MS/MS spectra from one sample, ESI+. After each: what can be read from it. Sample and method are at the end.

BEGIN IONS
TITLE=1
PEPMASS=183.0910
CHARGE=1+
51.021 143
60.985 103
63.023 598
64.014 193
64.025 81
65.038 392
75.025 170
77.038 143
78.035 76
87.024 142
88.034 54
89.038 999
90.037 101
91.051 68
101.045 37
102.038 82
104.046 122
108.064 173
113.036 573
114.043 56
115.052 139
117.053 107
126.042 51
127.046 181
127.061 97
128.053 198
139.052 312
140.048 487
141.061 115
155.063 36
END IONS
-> C12H11N2+; most likely C12H10N2 as [M+H]+. No structure assigned. This scan alone may not settle the call. Eluted at 1.2 min.
Fragment ions: m/z 140.048 C10H6N+ loss of C2H5N; m/z 89.038 C7H5+ loss of C5H6N2; m/z 78.035 C5H4N+ loss of C7H7N; m/z 77.038 C6H5+ loss of C6H6N2; m/z 65.038 C5H5+ loss of C7H6N2; m/z 63.023 C5H3+ loss of C7H8N2; m/z 51.021 C4H3+ loss of C8H8N2

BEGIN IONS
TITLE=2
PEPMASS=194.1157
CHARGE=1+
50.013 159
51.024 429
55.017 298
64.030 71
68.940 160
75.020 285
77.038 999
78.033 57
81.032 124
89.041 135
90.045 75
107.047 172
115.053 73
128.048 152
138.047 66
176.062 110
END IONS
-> C11H16NO2+; most likely C11H15NO2 as [M+H]+. No structure assigned. Eluted at 1.2 min.
Fragment ions: m/z 128.048 C9H6N+ loss of C2H10O2; m/z 115.053 C9H7+ loss of C2H9NO2; m/z 107.047 C7H7O+ loss of C4H9NO; m/z 81.032 C5H5O+ loss of C6H11NO; m/z 78.033 C5H4N+ loss of C6H12O2; m/z 77.038 C6H5+ loss of C5H11NO2; m/z 55.017 C3H3O+ loss of C8H13NO; m/z 51.024 C4H3+ loss of C7H13NO2

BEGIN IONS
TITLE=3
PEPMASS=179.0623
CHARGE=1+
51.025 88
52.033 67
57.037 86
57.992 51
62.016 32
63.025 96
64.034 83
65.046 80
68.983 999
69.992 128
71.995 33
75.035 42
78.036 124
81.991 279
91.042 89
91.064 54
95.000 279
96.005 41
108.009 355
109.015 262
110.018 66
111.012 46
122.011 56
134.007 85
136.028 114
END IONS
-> Ion formula probably C9H11N2S+. This scan alone may not settle the call. Some main peaks are unassigned, so the spectrum may be mixed. Eluted at 1.3 min.

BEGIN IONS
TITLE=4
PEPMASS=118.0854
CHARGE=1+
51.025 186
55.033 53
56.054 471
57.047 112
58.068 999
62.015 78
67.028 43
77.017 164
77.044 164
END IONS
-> The ion is C5H12NO2+. This scan alone may not settle the call. Some main peaks are unassigned, so the spectrum may be mixed. Eluted at 1.3 min.

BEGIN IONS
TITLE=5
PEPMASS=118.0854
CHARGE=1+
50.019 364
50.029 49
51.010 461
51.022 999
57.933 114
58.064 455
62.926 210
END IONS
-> Ion formula probably C5H12NO2+. Eluted at 1.4 min.
Fragment ions: m/z 58.064 C3H8N+ loss of C2H4O2; m/z 51.022 C4H3+ loss of CH9NO2

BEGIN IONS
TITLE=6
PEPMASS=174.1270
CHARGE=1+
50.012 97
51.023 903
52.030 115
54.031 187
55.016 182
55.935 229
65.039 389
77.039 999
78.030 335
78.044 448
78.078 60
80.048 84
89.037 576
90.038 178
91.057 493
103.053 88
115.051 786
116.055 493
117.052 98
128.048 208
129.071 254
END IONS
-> The ion is C12H16N+. This scan alone may not settle the call. Some main peaks are unassigned, so the spectrum may be mixed. Eluted at 1.4 min.

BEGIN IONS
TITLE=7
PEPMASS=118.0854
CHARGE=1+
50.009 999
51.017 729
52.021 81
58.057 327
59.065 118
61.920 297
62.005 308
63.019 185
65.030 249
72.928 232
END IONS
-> The ion is C5H12NO2+. This scan alone may not settle the call. Some main peaks are unassigned, so the spectrum may be mixed. Eluted at 1.6 min.

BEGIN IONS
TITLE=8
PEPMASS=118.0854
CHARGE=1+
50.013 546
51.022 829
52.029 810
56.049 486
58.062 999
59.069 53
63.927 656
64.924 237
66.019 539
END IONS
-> Ion formula probably C5H12NO2+. Some main peaks are unassigned, so the spectrum may be mixed. Eluted at 1.7 min.

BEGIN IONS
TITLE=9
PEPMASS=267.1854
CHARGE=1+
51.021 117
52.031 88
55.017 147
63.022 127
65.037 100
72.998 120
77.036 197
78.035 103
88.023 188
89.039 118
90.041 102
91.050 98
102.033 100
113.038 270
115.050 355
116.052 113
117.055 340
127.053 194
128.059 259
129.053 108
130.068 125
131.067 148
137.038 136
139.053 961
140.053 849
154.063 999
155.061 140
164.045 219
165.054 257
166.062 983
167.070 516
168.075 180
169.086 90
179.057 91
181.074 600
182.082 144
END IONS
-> Probably not a sample metabolite as such: calcium adduct ion, CaC14H29NO+. Eluted at 1.7 min.

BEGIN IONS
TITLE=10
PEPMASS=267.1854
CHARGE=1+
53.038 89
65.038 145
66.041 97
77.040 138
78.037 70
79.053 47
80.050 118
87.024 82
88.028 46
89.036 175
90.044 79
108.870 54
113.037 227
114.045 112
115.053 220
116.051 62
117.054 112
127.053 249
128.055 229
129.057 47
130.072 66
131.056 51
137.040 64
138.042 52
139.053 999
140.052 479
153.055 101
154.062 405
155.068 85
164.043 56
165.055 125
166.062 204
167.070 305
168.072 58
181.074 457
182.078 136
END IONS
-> Probably not a sample metabolite as such: calcium adduct ion, CaC14H29NO+. Eluted at 1.7 min.

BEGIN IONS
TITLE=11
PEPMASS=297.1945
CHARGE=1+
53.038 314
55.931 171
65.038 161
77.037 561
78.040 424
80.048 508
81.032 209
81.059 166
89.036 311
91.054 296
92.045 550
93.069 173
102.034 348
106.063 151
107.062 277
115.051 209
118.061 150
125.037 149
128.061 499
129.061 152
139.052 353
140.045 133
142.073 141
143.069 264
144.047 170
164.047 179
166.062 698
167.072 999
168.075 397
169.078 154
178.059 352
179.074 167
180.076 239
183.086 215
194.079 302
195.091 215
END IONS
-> C19H25N2O+; most likely C19H24N2O as [M+H]+. No structure assigned. Some main peaks are unassigned, so the spectrum may be mixed. Eluted at 1.7 min.

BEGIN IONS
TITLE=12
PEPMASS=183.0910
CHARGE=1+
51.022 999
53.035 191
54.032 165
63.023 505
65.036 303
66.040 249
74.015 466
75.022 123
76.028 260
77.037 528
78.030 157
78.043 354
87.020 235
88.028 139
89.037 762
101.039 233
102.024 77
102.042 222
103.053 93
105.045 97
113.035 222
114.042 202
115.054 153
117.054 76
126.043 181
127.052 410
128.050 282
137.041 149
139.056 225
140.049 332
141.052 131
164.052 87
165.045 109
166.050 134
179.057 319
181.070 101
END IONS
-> The ion is C12H11N2+. This scan alone may not settle the call. Some main peaks are unassigned, so the spectrum may be mixed. Eluted at 1.8 min.

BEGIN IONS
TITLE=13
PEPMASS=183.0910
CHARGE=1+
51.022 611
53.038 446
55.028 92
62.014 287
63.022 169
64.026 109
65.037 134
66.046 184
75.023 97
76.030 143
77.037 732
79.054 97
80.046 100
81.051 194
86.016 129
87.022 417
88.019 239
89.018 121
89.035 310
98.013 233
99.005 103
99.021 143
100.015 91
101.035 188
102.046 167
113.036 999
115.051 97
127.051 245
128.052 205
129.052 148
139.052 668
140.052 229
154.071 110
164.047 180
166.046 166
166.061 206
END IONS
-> The ion is C12H11N2+. This scan alone may not settle the call. Some main peaks are unassigned, so the spectrum may be mixed. Eluted at 1.8 min.

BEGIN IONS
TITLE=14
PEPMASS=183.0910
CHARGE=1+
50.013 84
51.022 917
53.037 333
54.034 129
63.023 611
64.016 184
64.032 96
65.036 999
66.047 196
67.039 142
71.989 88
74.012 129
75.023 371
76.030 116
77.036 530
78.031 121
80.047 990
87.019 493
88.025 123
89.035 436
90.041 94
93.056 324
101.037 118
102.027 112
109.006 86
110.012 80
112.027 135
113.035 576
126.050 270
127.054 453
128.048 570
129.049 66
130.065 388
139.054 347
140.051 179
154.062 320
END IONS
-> The ion is C12H11N2+. This scan alone may not settle the call. Some main peaks are unassigned, so the spectrum may be mixed. Eluted at 1.8 min.

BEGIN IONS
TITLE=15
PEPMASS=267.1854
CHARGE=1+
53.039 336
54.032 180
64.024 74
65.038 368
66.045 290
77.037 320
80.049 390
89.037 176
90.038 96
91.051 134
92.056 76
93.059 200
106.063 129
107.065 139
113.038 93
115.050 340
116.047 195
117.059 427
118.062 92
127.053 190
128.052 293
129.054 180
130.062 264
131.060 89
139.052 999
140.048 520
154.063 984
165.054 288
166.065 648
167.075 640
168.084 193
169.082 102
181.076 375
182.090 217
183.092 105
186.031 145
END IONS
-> Probably not a sample metabolite as such: calcium adduct ion, CaC14H29NO+. Eluted at 1.8 min.

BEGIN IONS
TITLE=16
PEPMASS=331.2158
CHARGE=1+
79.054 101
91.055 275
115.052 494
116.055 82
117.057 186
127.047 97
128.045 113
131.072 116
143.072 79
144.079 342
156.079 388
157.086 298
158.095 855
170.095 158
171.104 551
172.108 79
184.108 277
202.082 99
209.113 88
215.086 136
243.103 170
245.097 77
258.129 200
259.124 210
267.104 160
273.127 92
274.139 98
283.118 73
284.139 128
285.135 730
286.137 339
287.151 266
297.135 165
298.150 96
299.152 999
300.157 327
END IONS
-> Ion formula probably C23H27N2+. Eluted at 1.8 min.
Fragment ions: m/z 287.151 C20H19N2+ loss of C3H8; m/z 259.124 C18H15N2+ loss of C5H12; m/z 258.129 C19H16N+ loss of C4H11N; m/z 215.086 C17H11+ loss of C6H16N2; m/z 170.095 C12H12N+ loss of C11H15N; m/z 158.095 C11H12N+ loss of C12H15N; m/z 156.079 C11H10N+ loss of C12H17N; m/z 144.079 C10H10N+ loss of C13H17N; m/z 115.052 C9H7+; m/z 91.055 C7H7+; m/z 79.054 C6H7+

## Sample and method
Species: Antarctic bacteria
Instrument: Agilent QTOF
Run details: medium: ISP4; treatment: lipopolysaccharide (LPS)
Title: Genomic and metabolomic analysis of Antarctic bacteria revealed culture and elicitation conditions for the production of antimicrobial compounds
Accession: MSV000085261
